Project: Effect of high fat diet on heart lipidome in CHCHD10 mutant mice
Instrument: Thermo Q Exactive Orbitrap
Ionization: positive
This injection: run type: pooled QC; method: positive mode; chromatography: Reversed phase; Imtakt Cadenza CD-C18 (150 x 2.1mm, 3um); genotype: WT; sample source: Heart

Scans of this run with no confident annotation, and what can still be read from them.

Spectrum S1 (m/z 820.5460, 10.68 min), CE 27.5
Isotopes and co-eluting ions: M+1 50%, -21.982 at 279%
strong (>30%): 184.073
medium (5-30%): 86.096 [C5H12N+] 637.478 [C34H70O8P+]
What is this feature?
Probably PC 38:7;O, C46H78NO9P, as [M+H]+. (p = 0.88)

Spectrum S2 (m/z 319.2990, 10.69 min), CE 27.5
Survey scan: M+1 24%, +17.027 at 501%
strong (>30%): 81.070 [C6H9+] 95.085 [C7H11+] 319.300 [C22H39O+ precursor]
medium (5-30%): 67.054 [C5H7+] 80.948 90.977 109.101 [C8H13+] 111.117 [C8H15+] 121.101 [C9H13+] 123.116 [C9H15+]
Which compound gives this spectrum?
Tentatively the lipid FA 22:2 (C22H40O2, [M+H-H2O]+). (p = 0.55)

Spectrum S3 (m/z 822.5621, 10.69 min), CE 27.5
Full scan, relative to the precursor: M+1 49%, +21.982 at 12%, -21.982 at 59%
strong (>30%): 184.073
weak (<5%): 86.096 [C5H12N+]
What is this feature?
Probably PC 38:6;O, C46H80NO9P, as [M+H]+. (p = 0.89)

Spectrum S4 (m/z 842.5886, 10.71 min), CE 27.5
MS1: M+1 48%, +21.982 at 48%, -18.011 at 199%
strong (>30%): 184.073
medium (5-30%): 659.463 [C36H68O8P+]
weak (<5%): 86.096 [C5H12N+]
What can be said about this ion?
Tentatively the lipid PC 38:4;O2 (C46H84NO10P, [M+H]+). (p = 0.52)

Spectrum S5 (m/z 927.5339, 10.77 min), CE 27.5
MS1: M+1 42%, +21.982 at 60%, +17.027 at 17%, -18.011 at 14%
strong (>30%): 339.288 [C21H39O3+]
medium (5-30%): 95.085 [C7H11+] 337.273 [C21H37O3+]
Best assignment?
Tentatively CCCCCC=CC=CCCCCCCCCC(=O)OCC(O)COP(=O)(O)OCC(O)COP(=O)(O)OCC(O)COC(=O)CCCCCCCCCC=CCCCCCC or a related isomer (C45H84O15P2, [M+H]+). (p = 0.50).
Structure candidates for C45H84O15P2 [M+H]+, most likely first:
  CCCCCC=CC=CCCCCCCCCC(=O)OCC(O)COP(=O)(O)OCC(O)COP(=O)(O)OCC(O)COC(=O)CCCCCCCCCC=CCCCCCC (50%)
  none of these (50%)

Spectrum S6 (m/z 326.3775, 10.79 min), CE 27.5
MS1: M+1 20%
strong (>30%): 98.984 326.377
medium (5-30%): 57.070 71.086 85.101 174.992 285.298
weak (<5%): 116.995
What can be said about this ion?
Tentative composition C22H48N+. The call may need more than this one scan.

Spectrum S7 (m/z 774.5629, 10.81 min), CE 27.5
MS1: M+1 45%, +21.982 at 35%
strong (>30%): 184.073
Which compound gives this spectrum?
C42H81NO9P+; most likely C42H80NO9P as [M+H]+. No structure assigned. Class: Glycerophospholipids. (p = 0.85)

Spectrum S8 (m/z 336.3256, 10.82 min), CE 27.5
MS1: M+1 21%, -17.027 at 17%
strong (>30%): 69.070 [C5H9+] 81.070 [C6H9+] 83.085 [C6H11+] 95.085 [C7H11+] 97.101 [C7H13+] 109.101 [C8H13+] 123.116 [C9H15+] 301.288 [C22H37+ (H2O + NH3 lost)] 319.298 [C22H39O+ (NH3 lost)] 336.325 [C22H42NO+ precursor]
Best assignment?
Tentatively the lipid FA 22:2 amide (C22H41NO, [M+H]+). (p = 0.88)

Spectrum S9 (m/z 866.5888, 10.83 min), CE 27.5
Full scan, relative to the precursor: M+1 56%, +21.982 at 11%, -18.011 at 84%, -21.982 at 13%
strong (>30%): 184.073
weak (<5%): 86.096 [C5H12N+]
Best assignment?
Tentatively PC(MonoMe(11,5)/MonoMe(9,5)), CCCCCc1cc(C)c(CCCCCCCCCCC(=O)OCC(COP(=O)(O)OCC[N+](C)(C)C)OC(=O)CCCCCCCCc2oc(CCCCC)cc2C)o1 or a related isomer (C48H85NO10P, [M]+). (p = 0.52)

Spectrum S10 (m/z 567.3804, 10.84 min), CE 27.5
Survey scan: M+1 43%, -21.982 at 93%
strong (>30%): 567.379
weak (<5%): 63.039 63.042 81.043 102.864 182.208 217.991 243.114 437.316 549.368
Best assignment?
Composition C29H56N2NaO5S+; not identified further. This ion alone may not settle the call.

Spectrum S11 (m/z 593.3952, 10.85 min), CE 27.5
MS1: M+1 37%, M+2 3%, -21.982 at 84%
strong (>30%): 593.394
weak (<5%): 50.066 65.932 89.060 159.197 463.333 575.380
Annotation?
Tentative composition C31H58N2NaO5S+. This ion alone may not settle the call.

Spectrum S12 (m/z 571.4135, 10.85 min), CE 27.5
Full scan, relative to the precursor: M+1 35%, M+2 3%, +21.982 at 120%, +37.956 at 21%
strong (>30%): 149.074 [C5H13N2OS+] 364.320 [C23H42NO2+] 441.350 [C25H49N2O2S+] 553.402 [C31H57N2O4S+ (H2O lost)]
medium (5-30%): 102.037 [C4H8NS+] 132.047 [C5H10NOS+] 261.126 293.282 322.309 347.292
Best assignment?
C31H59N2O5S+; most likely C31H58N2O5S as [M+H]+. No structure assigned. (p = 0.82).
Structure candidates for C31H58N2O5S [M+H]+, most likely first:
  CCCCCCCCC=CCCCCCCCCCC(=O)SCCNC(=O)CCNC(=O)C(O)C(C)(C)CO (in silico) (16%)
  none of these (84%)

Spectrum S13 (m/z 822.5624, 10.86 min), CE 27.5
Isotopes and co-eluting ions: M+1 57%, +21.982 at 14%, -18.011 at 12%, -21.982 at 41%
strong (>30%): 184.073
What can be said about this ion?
Tentative composition C44H82NNaO9P+. This ion alone may not settle the call. (p = 0.87)

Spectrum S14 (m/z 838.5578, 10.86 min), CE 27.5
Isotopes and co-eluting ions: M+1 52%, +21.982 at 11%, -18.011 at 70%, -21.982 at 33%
strong (>30%): 184.073
medium (5-30%): 86.096 [C5H12N+]
Which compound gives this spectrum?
Tentatively PC(MonoMe(11,3)/MonoMe(9,5)), CCCCCc1cc(C)c(CCCCCCCCC(=O)OC(COC(=O)CCCCCCCCCCc2oc(CCC)cc2C)COP(=O)(O)OCC[N+](C)(C)C)o1 or a related isomer (C46H81NO10P, [M]+). (p = 0.51)

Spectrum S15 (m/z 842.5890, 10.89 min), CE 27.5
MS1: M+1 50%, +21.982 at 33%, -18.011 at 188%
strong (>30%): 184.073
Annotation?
C46H85NO10P+; most likely C46H84NO10P as [M+H]+. No structure assigned. (p = 0.82)

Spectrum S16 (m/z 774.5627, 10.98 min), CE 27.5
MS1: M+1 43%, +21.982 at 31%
strong (>30%): 184.073
weak (<5%): 86.096 [C5H12N+]
Which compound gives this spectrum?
C42H81NO9P+; most likely C42H80NO9P as [M+H]+. No structure assigned. Class: Glycerophospholipids. (p = 0.85)

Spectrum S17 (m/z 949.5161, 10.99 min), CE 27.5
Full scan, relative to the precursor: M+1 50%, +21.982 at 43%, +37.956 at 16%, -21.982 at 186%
strong (>30%): 256.958 [C3H8NaO8P2+] 274.968 [C3H10NaO9P2+] 337.272 [C19H38NaO3+] 339.288 [C21H39O3+] 611.235
medium (5-30%): 106.128 349.009 560.587 613.251 944.921
Annotation?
Tentative composition C45H84NaO15P2+. This ion alone may not settle the call. (p = 0.72)

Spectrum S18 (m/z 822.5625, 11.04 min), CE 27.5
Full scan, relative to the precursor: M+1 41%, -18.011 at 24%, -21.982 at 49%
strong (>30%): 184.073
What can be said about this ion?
Probably PC 38:6;O, C46H80NO9P, as [M+H]+. (p = 0.89)

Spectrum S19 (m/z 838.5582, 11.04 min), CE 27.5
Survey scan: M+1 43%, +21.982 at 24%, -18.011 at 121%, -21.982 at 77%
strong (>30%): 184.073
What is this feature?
C46H81NO10P+; most likely C46H81NO10P as [M]+. No structure assigned. This scan alone may not settle the call. (p = 0.75)

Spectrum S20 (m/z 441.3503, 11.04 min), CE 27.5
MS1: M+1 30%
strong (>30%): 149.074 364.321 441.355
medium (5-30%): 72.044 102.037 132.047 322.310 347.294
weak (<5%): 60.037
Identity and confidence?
By mass alone: 72.044 C3H6NO+. Ranked ion formulas (unconfirmed): C25H49N2O2S+ 0.34. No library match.

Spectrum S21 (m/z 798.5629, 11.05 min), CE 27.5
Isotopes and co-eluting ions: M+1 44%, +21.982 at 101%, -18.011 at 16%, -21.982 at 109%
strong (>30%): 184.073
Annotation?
Probably PC 36:4;O, C44H80NO9P, as [M+H]+. (p = 0.86)

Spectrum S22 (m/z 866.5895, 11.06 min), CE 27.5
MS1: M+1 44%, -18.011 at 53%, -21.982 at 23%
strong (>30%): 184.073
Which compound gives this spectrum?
Tentative composition C48H85NO10P+. (p = 0.71)

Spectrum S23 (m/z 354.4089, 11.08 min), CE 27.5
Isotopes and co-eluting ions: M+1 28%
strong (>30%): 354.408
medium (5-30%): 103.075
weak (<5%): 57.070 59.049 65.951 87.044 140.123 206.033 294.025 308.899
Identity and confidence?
By mass alone: 103.075 C5H11O2+, 87.044 C4H7O2+, 59.049 C3H7O+. No confident formula. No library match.

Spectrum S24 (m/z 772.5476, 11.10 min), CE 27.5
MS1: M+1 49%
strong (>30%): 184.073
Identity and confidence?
Probably PC 34:3;O, C42H78NO9P, as [M+H]+. (p = 0.72)

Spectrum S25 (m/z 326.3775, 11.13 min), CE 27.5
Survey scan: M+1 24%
strong (>30%): 326.377 [C22H48N+ precursor]
medium (5-30%): 57.070 [C4H9+] 71.085 [C5H11+] 85.101 [C6H13+] 98.984 174.992
weak (<5%): 116.994
Which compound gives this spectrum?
Composition C22H48N+; not identified further. (p = 0.99)

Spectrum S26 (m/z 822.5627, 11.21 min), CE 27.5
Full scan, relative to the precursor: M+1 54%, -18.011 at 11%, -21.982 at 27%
strong (>30%): 184.073
weak (<5%): 86.096 [C5H12N+]
Annotation?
Probably PC 38:6;O, C46H80NO9P, as [M+H]+. (p = 0.89)

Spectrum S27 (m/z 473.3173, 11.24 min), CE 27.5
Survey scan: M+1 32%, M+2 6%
strong (>30%): 361.192 [C21H30O3P+]
medium (5-30%): 102.127 305.129 [C17H22O3P+] 417.254 [C25H38O3P+ (C4H8 lost)]
Which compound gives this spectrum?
Tentative composition C29H46O3P+. (p = 0.72).
Structure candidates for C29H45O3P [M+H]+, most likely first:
  CC(C)(C)c1ccc(OP(C)(=O)Oc2ccc(C(C)(C)C)cc2C(C)(C)C)c(C(C)(C)C)c1 (30%)
  bis(2,4-ditert-butylphenyl) methyl phosphite, COP(Oc1ccc(C(C)(C)C)cc1C(C)(C)C)Oc1ccc(C(C)(C)C)cc1C(C)(C)C (11%)
  Cc1cc(C(C)(C)C)c(OP(O)Oc2ccc(C(C)(C)C)cc2C(C)(C)C)c(C(C)(C)C)c1 (4%)
  Cc1cc(C(C)(C)C)cc(C(C)(C)C)c1OP(O)Oc1ccc(C(C)(C)C)cc1C(C)(C)C (3%)
  none of these (52%)

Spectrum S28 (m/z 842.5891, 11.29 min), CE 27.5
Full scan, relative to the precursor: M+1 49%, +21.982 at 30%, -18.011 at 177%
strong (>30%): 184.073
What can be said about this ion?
C46H85NO10P+; most likely C46H84NO10P as [M+H]+. No structure assigned. (p = 0.83)

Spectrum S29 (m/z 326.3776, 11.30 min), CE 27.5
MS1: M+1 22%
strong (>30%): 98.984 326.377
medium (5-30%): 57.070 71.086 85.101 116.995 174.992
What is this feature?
Tentative composition C22H48N+. The call may need more than this one scan.

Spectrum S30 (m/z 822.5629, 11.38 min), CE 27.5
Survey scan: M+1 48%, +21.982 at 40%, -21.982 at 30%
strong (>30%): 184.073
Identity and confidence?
Probably PC 38:6;O, C46H80NO9P, as [M+H]+. (p = 0.89)

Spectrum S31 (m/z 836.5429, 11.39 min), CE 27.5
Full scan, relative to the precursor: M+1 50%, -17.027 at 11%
strong (>30%): 184.073 337.273 [C21H37O3+] 385.272
medium (5-30%): 95.086 [C7H11+]
weak (<5%): 81.070 [C6H9+] 93.070 [C7H9+] 109.101 [C8H13+]
Best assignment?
C46H79NO10P+; most likely C46H78NO10P as [M+H]+. No structure assigned. (p = 0.88)

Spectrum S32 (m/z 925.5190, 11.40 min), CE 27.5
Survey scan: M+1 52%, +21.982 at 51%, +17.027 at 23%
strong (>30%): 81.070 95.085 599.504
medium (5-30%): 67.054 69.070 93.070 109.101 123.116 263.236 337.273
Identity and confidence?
By mass alone: 123.116 C9H15+, 109.101 C8H13+, 95.085 C7H11+, 93.070 C7H9+, 81.070 C6H9+, 69.070 C5H9+, 67.054 C5H7+. No confident formula. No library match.

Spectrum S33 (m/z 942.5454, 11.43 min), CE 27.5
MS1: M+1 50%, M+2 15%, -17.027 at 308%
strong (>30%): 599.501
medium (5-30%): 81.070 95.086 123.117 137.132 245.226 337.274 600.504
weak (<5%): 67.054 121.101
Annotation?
By mass alone: 137.132 C10H17+, 123.117 C9H15+, 95.086 C7H11+, 81.070 C6H9+. No confident formula. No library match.

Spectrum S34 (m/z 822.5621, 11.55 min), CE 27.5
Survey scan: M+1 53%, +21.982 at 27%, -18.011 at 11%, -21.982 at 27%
strong (>30%): 184.073
weak (<5%): 86.096 [C5H12N+]
Annotation?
Probably PC 38:6;O, C46H80NO9P, as [M+H]+. (p = 0.81)
